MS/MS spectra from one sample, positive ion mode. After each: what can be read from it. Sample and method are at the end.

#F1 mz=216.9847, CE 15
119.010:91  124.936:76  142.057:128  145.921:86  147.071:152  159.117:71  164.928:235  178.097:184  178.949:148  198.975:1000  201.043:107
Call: Reads as inorganic or metal-containing ion. This scan alone may not settle the call. Estimated probability 0.78. Observed at 680 s.

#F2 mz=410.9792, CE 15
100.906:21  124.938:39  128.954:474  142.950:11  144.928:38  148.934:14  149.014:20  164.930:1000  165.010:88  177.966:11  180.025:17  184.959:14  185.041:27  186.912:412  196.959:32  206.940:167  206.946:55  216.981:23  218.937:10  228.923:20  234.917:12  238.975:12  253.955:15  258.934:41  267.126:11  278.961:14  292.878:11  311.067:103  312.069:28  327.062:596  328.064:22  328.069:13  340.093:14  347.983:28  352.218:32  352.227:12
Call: Reads as inorganic or metal-containing ion. Estimated probability 0.80. Observed at 680 s.

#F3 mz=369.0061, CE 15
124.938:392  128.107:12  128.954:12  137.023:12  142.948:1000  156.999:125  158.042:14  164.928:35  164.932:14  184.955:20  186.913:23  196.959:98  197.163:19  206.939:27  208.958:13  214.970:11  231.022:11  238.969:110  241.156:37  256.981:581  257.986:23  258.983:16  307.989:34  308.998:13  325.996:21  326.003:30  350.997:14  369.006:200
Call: Reads as inorganic or metal-containing ion. Estimated probability 0.80. Observed at 678 s.

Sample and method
Acquired on: Waters SYNAPT G2-S
